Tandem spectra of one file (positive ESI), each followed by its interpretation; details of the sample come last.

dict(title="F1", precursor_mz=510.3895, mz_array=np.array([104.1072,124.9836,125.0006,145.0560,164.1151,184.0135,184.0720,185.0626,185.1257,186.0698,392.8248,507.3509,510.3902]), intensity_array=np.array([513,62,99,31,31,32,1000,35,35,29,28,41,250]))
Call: Likely the lipid LPC O-18:0 (C26H56NO6P, [M+H]+). Confidence 0.74. Eluted at 6.6 min.
Annotated peaks: 104.1072 C5H14NO+ | 125.0006 C2H6O4P+ | 184.0720 C5H15NO4P+ | 510.3902 precursor

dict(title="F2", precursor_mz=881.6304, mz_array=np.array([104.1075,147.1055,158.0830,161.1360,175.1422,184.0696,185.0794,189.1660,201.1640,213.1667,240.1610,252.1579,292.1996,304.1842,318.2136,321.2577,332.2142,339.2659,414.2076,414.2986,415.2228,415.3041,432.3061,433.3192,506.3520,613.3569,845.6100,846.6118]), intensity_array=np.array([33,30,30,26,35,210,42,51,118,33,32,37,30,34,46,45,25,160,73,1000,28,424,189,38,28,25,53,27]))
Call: C52H85N2O9+; most likely C52H84N2O9 as [M+H]+. No structure assigned. Likely class: Steroids and steroid derivatives. Confidence 0.82. Eluted at 6.7 min.
Chance of each structure for C52H84N2O9 [M+H]+: 0.58 CC(CCC(=O)NCC(=O)OC1CCC2(C)C(C1)CC(O)C1C2CCC2(C)C(C(C)CCC(=O)NCC(=O)O)CCC12)C1CCC2C3C(O)CC4CC(O)CCC4(C)C3CCC12C | 0.10 CC(CCC(=O)NCC(=O)O)C1CCC2C3C(O)CC4CC(OC(=O)CNC(=O)CCC(C)C5CCC6C7CCC8CC(O)CCC8(C)C7CC(O)C56C)CCC4(C)C3CCC12C | 0.03 CC(CCC(=O)NCC(=O)OC1CCC2(C)C(CCC3C2CC(O)C2(C)C(C(C)CCC(=O)NCC(=O)O)CCC32)C1)C1CCC2C3CCC4CC(O)CCC4(C)C3CC(O)C12C | 0.29 not listed
Annotated peaks: 185.0794 C9H13O4+ | 201.1640 C15H21+ | 321.2577 C24H33+ | 414.2986 C26H40NO3+

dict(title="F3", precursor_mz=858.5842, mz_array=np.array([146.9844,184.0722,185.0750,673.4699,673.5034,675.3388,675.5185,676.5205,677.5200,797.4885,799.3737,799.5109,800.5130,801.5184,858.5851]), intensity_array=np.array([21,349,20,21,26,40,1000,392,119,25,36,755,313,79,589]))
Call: C46H85NO11P+; most likely C46H84NO11P as [M+H]+. No structure assigned. This scan alone may not settle the call. Confidence 0.74. Eluted at 7.2 min.
Annotated peaks: 184.0722 C5H15NO4P+ | 799.5109 C43H76O11P+ (C3H9N lost) | 858.5851 precursor

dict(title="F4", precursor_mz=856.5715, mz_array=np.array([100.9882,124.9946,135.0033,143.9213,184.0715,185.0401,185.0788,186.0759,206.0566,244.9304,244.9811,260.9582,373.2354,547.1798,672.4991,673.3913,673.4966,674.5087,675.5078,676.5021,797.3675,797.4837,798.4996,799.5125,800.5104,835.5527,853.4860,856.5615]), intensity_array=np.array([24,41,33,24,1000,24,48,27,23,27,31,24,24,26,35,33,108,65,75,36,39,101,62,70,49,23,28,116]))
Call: Ion formula probably C46H83NO11P+. Confidence 0.59. Eluted at 7.4 min.
Annotated peaks: 184.0715 C5H15NO4P+ | 185.0788 C9H13O4+ | 799.5125 C43H76O11P+ (C3H7N lost) | 800.5104 C42H75NO11P+ (C4H8 lost) | 856.5615 precursor

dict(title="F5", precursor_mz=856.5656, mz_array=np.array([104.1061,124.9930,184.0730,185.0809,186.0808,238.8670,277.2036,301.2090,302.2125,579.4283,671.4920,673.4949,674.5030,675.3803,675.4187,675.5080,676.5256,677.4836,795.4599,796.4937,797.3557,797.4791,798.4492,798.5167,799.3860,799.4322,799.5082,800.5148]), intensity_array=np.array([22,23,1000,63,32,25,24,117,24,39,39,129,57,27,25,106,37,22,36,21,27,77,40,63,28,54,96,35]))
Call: [M+H]+ of C46H82NO11P; a weak lead is CCC=CCC=CCC=CCCCCCCCC(=O)OCC(COP(=O)([O-])OCC[N+](C)(C)C)OC(=O)CCCCCCC1C(O)CC(O)C1C=CC(O)CCCCC or something close to it. Confidence 0.50. Eluted at 7.5 min.
Annotated peaks: 185.0809 C9H13O4+ | 798.5167 C43H77NO10P+ (C3H6O lost) | 799.5082 C43H76O11P+ (C3H7N lost)

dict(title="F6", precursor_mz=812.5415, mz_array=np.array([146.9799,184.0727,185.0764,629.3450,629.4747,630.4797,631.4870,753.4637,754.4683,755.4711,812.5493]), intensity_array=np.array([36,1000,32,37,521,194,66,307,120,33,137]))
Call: Ion formula probably C42H80NNaO10P+. Likely class: Glycerophospholipids. Confidence 0.62. Eluted at 7.6 min.
Annotated peaks: 753.4637 C39H71NaO10P+ (C3H9N lost)

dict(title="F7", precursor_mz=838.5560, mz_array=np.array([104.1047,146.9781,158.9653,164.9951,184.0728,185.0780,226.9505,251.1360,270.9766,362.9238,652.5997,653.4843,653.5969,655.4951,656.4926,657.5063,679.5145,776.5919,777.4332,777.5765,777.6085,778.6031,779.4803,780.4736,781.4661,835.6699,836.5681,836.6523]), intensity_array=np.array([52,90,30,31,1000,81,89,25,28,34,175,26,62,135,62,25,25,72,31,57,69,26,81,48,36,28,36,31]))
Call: Likely the lipid PC 38:6;O2 (C46H80NO10P, [M+H]+). Confidence 0.76. Eluted at 7.8 min.
Annotated peaks: 104.1047 C5H14NO+ | 652.5997 C44H78NO2+ (C2H3O8P lost) | 779.4803 C43H72O10P+ (C3H9N lost) | 780.4736 C42H71NO10P+ (C4H10 lost)

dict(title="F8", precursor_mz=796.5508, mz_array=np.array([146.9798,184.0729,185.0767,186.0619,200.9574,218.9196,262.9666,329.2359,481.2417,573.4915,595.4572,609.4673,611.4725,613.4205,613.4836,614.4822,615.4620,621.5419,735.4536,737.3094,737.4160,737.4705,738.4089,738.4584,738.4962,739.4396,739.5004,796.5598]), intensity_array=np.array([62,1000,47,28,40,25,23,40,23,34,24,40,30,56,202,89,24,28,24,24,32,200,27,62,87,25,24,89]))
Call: Ion formula probably C44H79NO9P+. This scan alone may not settle the call. Confidence 0.59. Eluted at 8.0 min.
Annotated peaks: 613.4205 C34H62O7P+ (C10H17NO2 lost) | 737.4705 C41H70O9P+ (C3H9N lost) | 738.4584 C40H69NO9P+ (C4H10 lost) | 738.4962 C41H73NO8P+ (C3H6O lost)

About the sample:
Source given for the study: animalia
Mass spectrometer: maXis
Preparation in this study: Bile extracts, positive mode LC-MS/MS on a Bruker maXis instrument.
Material: bile
Method: positive mode LC-MS/MS, maXis
Title: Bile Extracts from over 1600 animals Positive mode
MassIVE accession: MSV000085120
